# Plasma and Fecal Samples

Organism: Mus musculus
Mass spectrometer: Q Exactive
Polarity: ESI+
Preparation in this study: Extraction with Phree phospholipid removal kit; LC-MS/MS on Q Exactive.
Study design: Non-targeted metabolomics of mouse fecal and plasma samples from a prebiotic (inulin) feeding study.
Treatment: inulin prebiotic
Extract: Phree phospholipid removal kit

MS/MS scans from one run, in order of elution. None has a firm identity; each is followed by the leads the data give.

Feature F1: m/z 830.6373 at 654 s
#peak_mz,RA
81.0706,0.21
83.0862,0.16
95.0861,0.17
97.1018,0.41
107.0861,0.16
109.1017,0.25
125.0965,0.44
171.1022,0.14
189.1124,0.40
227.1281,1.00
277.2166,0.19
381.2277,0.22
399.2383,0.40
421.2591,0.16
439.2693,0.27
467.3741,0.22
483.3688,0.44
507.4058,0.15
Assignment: Peaks explained: 483.3688 C28H51O6+, 399.2383 C21H35O7+, 227.1281 C12H19O4+, 189.1124 C9H17O4+, 125.0965 C8H13O+, 97.1018 C7H13+. C46H88NO11+; most likely C46H84O11 as [M+NH4]+. No structure assigned.

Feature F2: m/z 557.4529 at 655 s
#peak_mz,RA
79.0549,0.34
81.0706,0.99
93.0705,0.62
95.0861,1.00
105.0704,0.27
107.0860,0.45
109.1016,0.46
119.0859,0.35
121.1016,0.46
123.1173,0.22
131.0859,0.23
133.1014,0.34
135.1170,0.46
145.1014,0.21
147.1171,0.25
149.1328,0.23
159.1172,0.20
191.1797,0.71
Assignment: Tentative composition C31H61N2O6+. This ion alone may not settle the call.

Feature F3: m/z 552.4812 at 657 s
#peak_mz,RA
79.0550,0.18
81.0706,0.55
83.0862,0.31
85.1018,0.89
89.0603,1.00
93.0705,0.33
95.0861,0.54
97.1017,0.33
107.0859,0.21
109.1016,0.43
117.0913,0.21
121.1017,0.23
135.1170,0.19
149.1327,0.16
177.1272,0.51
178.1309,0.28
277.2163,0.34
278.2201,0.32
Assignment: C30H66NO7+; most likely C30H62O7 as [M+NH4]+. No structure assigned. This scan alone may not settle the call.
Candidates for C30H62O7 [M+NH4]+, with the chance of each: CCCCCCCCCCCCOCC(C)OCC(C)OCC(C)OCC(C)OCC(C)OCC(C)O, p=0.30; not listed, p=0.70

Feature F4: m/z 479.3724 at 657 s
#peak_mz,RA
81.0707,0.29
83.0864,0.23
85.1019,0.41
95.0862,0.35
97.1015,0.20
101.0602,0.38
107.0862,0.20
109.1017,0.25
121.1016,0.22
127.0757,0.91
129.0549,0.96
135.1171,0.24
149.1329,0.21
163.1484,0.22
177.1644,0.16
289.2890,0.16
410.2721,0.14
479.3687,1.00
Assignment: Formula candidates: C29H51O5+ 0.78. Top candidate: [M+H]+ of C29H50O5. If C29H51O5+: peaks explained: 129.0549 C6H9O3+, 127.0757 C7H11O2+, 85.1019 C6H13+. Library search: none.

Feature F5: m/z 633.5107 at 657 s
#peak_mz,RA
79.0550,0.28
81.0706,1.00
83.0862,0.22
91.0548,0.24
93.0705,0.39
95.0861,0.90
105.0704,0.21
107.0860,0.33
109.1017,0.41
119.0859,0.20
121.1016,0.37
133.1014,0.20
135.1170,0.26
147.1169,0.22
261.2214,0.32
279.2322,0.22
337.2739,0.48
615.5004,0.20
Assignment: Losses from the precursor: H2O to 615.5004. Fragments: 337.2739 C21H37O3+, 121.1016 C9H13+, 109.1017 C8H13+, 95.0861 C7H11+, 93.0705 C7H9+, 81.0706 C6H9+. Tentative composition C39H69O6+.

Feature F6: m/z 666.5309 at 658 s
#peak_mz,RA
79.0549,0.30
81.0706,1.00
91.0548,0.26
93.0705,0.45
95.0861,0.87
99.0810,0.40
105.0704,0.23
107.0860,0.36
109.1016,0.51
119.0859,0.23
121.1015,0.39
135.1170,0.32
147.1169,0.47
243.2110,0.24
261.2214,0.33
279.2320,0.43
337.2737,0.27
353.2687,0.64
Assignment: Tentative composition C39H72NO7+. This ion alone may not settle the call.

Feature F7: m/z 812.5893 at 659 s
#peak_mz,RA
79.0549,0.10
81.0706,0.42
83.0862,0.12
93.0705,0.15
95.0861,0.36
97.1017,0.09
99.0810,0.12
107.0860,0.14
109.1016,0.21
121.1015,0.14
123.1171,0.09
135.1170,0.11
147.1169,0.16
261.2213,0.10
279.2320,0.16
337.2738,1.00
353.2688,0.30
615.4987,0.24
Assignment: Small ions: 109.1016 C8H13+, 95.0861 C7H11+, 81.0706 C6H9+. Formula: undetermined. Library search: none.

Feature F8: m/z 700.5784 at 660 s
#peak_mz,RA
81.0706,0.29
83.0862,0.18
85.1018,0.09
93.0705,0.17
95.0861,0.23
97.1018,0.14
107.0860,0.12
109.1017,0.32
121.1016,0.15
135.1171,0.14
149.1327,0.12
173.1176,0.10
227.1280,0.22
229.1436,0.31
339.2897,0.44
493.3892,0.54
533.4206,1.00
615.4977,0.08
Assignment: Small ions: 109.1017 C8H13+, 95.0861 C7H11+, 81.0706 C6H9+. Formula: undetermined. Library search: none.

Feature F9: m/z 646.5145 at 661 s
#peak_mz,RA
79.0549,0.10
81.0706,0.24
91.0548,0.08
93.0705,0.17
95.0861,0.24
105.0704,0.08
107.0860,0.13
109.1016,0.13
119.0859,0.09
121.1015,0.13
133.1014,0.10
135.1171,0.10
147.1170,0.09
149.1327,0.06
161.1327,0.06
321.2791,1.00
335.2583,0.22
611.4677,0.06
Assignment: Small ions: 95.0861 C7H11+, 93.0705 C7H9+, 81.0706 C6H9+. Formula candidates: C36H73NO6P+ 0.24. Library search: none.

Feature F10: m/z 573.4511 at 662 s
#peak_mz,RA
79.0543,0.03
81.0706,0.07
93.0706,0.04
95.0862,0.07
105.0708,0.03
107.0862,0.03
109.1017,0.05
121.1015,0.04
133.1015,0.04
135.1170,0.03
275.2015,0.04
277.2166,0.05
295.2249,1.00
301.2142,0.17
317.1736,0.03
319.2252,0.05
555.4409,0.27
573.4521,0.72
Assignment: Losses from the precursor: H2O to 555.4409. Main product ions: 555.4409 C34H60NaO4+, 301.2142 C18H30NaO2+, 295.2249 C16H32NaO3+. Tentative composition C34H62NaO5+.

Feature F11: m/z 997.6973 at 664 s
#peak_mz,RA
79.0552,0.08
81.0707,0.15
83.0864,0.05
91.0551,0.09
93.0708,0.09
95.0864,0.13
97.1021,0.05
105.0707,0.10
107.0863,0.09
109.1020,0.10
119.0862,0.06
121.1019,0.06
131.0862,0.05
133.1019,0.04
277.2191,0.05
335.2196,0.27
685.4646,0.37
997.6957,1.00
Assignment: Small ions: 109.1020 C8H13+, 95.0864 C7H11+, 81.0707 C6H9+. Formula: undetermined. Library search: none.

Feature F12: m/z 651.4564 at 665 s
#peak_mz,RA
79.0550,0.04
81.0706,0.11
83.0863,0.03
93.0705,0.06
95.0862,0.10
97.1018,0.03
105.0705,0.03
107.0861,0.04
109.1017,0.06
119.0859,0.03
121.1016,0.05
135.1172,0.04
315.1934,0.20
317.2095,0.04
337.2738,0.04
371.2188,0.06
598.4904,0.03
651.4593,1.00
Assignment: Small ions: 95.0862 C7H11+, 93.0705 C7H9+, 81.0706 C6H9+. Formula candidates: C36H63N2O8+ 0.10. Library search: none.

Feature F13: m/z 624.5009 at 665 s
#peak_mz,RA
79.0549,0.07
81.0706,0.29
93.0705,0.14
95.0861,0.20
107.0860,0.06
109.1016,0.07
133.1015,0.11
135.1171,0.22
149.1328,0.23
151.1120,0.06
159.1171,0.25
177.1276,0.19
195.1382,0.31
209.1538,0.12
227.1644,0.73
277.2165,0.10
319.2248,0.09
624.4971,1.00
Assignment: Formula candidates: C40H66NO4+ 0.58. If C40H66NO4+: main product ions: 227.1644 C13H23O3+, 195.1382 C12H19O2+, 159.1171 C12H15+, 81.0706 C6H9+. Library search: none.

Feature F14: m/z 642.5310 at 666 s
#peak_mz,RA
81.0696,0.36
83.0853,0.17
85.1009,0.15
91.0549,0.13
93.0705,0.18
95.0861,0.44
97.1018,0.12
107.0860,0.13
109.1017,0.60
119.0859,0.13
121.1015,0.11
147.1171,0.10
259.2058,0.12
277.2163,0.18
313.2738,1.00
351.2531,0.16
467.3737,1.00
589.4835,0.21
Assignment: Peaks explained: 467.3737 C28H51O5+, 313.2738 C19H37O3+, 109.1017 C8H13+, 95.0861 C7H11+. Tentative composition C37H72NO7+.

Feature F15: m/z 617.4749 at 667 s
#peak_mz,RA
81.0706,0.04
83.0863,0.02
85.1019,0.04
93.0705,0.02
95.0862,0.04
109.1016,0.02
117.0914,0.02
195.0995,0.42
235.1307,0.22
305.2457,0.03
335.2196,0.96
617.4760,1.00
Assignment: Assigned ions: 335.2196 C18H32NaO4+, 235.1307 C12H20NaO3+, 195.0995 C9H16NaO3+, 81.0706 C6H9+. C36H66NaO6+; most likely C36H66O6 as [M+Na]+. No structure assigned.

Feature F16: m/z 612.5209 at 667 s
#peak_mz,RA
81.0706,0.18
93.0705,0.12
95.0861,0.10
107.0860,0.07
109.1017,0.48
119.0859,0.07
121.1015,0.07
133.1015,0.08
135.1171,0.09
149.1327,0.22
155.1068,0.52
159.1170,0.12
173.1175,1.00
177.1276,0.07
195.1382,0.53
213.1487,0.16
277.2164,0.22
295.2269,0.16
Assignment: Fragment formulas: 195.1382 C12H19O2+, 173.1175 C9H17O3+, 155.1068 C9H15O2+, 109.1017 C8H13+. Tentative composition C36H70NO6+.

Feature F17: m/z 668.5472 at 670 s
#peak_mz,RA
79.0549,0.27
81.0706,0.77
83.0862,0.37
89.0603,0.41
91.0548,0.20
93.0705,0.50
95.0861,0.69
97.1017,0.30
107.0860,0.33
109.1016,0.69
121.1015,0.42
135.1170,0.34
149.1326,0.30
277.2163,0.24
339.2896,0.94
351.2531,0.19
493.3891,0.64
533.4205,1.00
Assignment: Fragments: 339.2896 C21H39O3+, 109.1016 C8H13+, 81.0706 C6H9+. Tentative composition C39H74NO7+.

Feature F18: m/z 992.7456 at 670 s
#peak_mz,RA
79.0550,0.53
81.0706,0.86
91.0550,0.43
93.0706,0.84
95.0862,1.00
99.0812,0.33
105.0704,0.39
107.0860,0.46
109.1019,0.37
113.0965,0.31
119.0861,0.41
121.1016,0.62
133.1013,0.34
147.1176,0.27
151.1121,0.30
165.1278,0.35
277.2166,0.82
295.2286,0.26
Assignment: Main product ions: 277.2166 C18H29O2+, 121.1016 C9H13+, 95.0862 C7H11+, 93.0706 C7H9+, 81.0706 C6H9+, 79.0550 C6H7+. Tentative composition C57H102NO12+.

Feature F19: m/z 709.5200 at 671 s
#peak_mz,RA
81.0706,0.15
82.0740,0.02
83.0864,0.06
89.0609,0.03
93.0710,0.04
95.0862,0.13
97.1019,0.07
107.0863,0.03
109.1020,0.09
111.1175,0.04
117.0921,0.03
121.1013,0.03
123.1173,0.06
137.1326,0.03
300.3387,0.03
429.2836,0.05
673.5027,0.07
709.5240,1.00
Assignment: Small ions: 109.1020 C8H13+, 95.0862 C7H11+, 81.0706 C6H9+. Formula: undetermined. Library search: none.

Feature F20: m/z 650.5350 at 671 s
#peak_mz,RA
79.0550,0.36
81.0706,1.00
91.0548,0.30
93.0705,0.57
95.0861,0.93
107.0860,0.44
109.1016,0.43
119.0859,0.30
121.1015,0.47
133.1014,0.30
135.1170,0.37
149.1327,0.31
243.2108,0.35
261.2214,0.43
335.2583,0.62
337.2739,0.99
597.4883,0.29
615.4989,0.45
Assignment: Losses from the precursor: H2O + NH3 to 615.4989. Tentative composition C39H72NO6+.

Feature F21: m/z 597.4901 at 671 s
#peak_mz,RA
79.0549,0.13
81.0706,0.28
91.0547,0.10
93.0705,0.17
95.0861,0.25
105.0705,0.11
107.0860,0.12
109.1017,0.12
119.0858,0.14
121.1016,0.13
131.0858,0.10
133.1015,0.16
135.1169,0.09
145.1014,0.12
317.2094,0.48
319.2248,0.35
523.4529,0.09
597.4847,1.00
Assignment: Small ions: 95.0861 C7H11+, 93.0705 C7H9+, 81.0706 C6H9+. Formula: undetermined. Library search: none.

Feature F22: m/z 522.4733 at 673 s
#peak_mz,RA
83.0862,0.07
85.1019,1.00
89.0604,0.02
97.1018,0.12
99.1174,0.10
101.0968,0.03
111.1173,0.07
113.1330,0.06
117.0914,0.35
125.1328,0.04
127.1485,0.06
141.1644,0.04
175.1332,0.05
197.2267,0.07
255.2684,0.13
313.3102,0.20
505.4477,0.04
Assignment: Main product ions: 255.2684 C17H35O+, 117.0914 C6H13O2+, 97.1018 C7H13+, 85.1019 C6H13+. C29H64NO6+; most likely C29H60O6 as [M+NH4]+. No structure assigned.
Candidates for C29H60O6 [M+NH4]+, with the chance of each: CCCCCCCCCCCCCCOCC(C)OCC(C)OCC(C)OCC(C)OCC(C)O (in silico), p=0.18; not listed, p=0.82

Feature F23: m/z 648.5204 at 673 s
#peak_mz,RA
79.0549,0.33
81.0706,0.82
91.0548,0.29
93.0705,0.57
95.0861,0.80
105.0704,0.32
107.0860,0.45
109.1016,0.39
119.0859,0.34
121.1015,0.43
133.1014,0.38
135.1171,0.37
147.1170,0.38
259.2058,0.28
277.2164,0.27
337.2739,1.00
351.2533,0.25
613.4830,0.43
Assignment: Losses from the precursor: H2O + NH3 to 613.4830. Fragment formulas: 337.2739 C21H37O3+, 95.0861 C7H11+, 93.0705 C7H9+, 81.0706 C6H9+. Tentative composition C39H70NO6+.

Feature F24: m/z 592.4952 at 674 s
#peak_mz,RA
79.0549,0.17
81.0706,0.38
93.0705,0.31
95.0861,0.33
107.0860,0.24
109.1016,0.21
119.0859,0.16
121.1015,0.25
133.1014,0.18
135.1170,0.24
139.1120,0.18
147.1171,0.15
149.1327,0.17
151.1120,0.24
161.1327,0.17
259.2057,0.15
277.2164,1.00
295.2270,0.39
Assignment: Fragments: 295.2270 C18H31O3+, 277.2164 C18H29O2+, 121.1015 C9H13+, 95.0861 C7H11+, 93.0705 C7H9+, 81.0706 C6H9+. Tentative composition C36H66NO5+.

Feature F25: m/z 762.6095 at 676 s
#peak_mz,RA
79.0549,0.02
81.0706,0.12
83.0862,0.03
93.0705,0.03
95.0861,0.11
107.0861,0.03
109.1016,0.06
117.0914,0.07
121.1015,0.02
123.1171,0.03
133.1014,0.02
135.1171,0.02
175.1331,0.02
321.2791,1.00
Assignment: Small ions: 117.0914 C6H13O2+, 95.0861 C7H11+, 81.0706 C6H9+. Formula: undetermined. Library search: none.
